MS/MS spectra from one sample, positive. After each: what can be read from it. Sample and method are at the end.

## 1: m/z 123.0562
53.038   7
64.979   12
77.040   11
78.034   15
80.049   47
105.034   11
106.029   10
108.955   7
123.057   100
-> Losses from the precursor: NH3 to 106.029, CH3NO to 78.034. Low-mass fragments fit 78.034 C5H4N+, 53.038 C4H5+. Elutes at 1764 s.

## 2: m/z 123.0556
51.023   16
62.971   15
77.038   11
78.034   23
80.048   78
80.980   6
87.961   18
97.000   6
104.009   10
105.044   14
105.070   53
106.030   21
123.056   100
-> Ion formula C6H7N2O+; adduct and structure open. A better scan would help confirm this. Elutes at 1778 s.

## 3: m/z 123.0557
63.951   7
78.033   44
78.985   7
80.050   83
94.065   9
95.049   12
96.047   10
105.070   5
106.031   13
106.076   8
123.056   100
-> Ion formula C6H7N2O+; adduct and structure open. A better scan would help confirm this. Elutes at 1777 s.

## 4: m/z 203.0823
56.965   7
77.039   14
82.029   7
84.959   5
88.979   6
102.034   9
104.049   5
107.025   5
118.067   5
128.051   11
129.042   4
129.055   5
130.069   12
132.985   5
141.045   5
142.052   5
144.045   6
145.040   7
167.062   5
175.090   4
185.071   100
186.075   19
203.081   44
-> [M+H]+ of C11H10N2O2, probably Vasicinone, O=c1c2ccccc2nc2n1CCC2O. Class: Diazanaphthalenes. A better scan would help confirm this. (p = 0.83). Elutes at 1770 s.
Possible structures for C11H10N2O2 [M+H]+ (probability): 0.83 Vasicinone, O=c1c2ccccc2nc2n1CCC2O; 0.17 not listed
Fragment ions: 77.039 C6H5+ phenyl; 82.029 C4H4NO+; 102.034 C7H4N+; 104.049 C7H6N+ (C4H5NO2 lost); 141.045 C9H5N2+ (C2H6O2 lost); 144.045 C9H6NO+ (C2H5NO lost); 145.040 C8H5N2O+ (C3H6O lost); 167.062 C11H7N2+ (2 H2O lost); 185.071 C11H9N2O+ (H2O lost); 203.081 C11H11N2O2+ precursor

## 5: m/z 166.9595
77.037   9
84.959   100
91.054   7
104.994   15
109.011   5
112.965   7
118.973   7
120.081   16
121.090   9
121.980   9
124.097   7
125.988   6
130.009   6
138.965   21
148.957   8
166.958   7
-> Likely inorganic or metal-containing ion. (p = 0.80). Elutes at 1766 s.

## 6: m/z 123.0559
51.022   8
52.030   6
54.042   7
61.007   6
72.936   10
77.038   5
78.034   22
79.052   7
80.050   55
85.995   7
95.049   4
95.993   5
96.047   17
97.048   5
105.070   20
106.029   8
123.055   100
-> [M+H]+ of C6H6N2O, probably Nicotinamide, NC(=O)c1cccnc1. Class: Pyridines and derivatives. A better scan would help confirm this. (p = 0.83). Elutes at 1764 s.
Possible structures for C6H6N2O [M+H]+ (probability): 0.83 Nicotinamide, NC(=O)c1cccnc1; 0.17 not listed
Fragment ions: 78.034 C5H4N+ (CH3NO lost); 80.050 C5H6N+ (HNCO lost); 106.029 C6H4NO+ (NH3 lost); 123.055 C6H7N2O+ precursor

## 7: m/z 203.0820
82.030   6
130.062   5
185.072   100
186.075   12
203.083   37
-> [M+H]+ of C11H10N2O2, probably Vasicinone, O=c1c2ccccc2nc2n1CCC2O. Class: Diazanaphthalenes. A better scan would help confirm this. (p = 0.83). Elutes at 1769 s.
Possible structures for C11H10N2O2 [M+H]+ (probability): 0.83 Vasicinone, O=c1c2ccccc2nc2n1CCC2O; 0.17 not listed
Fragment ions: 185.072 C11H9N2O+ (H2O lost); 203.083 C11H11N2O2+ precursor

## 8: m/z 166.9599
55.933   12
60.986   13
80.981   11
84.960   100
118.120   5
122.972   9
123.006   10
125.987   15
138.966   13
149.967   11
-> Likely inorganic or metal-containing ion. (p = 0.80). Elutes at 1767 s.

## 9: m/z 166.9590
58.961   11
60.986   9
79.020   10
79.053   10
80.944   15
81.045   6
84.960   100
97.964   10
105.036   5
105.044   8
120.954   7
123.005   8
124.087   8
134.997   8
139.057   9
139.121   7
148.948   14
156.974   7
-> Likely inorganic or metal-containing ion. A better scan would help confirm this. (p = 0.78). Elutes at 1767 s.

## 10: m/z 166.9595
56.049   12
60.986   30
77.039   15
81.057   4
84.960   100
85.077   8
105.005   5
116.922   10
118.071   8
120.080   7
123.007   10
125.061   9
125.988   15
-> Likely inorganic or metal-containing ion. (p = 0.80). Elutes at 1778 s.

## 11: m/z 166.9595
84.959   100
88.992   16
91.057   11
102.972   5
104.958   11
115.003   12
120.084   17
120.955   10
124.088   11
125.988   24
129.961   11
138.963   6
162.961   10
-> Likely inorganic or metal-containing ion. (p = 0.80). Elutes at 1765 s.

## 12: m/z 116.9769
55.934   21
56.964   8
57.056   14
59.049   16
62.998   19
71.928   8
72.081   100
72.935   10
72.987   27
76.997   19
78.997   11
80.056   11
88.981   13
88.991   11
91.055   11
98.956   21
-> Losses from the precursor: CO2 to 72.987. Elutes at 1764 s.

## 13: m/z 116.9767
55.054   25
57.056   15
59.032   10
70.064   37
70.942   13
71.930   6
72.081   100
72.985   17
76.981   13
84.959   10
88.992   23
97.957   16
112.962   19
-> No confident match or formula. Elutes at 1775 s.

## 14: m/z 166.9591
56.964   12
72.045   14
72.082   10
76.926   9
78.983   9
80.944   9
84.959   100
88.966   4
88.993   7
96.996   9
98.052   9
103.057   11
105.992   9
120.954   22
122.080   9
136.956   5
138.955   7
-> Likely inorganic or metal-containing ion. A better scan would help confirm this. (p = 0.78). Elutes at 1774 s.

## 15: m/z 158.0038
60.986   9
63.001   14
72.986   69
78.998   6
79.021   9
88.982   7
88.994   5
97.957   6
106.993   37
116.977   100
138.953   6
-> Likely inorganic or metal-containing ion. (p = 0.80). Elutes at 1773 s.

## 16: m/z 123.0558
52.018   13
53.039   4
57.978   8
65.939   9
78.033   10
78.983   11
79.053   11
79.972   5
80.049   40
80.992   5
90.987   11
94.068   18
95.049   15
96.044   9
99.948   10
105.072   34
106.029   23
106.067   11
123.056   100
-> C6H7N2O+; most likely C6H6N2O as [M+H]+. No structure assigned. Elutes at 1777 s.

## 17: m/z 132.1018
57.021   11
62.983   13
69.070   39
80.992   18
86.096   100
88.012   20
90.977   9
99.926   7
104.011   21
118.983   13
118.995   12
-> [M+H]+ of C6H13NO2; a weak lead is Leucine, CC(C)CC(N)C(=O)O or something close to it. Class: Carboxylic acids and derivatives. (p = 0.61). Elutes at 1771 s.
Possible structures for C6H13NO2 [M+H]+ (probability): 0.61 Leucine, CC(C)CC(N)C(=O)O; 0.12 Isoleucine, CCC(C)C(N)C(=O)O; 0.27 not listed
Fragment ions: 69.070 C5H9+ (CH5NO2 lost); 86.096 C5H12N+ (CH2O2 lost)

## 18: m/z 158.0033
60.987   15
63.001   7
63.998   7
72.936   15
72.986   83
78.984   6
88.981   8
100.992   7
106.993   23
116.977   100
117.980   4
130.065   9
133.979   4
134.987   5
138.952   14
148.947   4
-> Likely inorganic or metal-containing ion. (p = 0.80). Elutes at 1773 s.

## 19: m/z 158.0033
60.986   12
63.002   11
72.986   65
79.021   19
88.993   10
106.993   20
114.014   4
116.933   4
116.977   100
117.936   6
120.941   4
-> Likely inorganic or metal-containing ion. (p = 0.80). Elutes at 1774 s.

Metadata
Sample origin: Pseudomonas aeruginosa
Instrument: timsTOF Pro
Study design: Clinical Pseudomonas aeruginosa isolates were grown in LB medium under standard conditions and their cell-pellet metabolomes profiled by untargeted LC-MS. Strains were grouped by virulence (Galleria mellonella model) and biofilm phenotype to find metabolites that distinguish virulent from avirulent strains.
Medium: LB medium
Strain: isolate CH4591
Extract: methanol
Material: bacterial cell pellet
Time: grown to OD600 about 2
Method: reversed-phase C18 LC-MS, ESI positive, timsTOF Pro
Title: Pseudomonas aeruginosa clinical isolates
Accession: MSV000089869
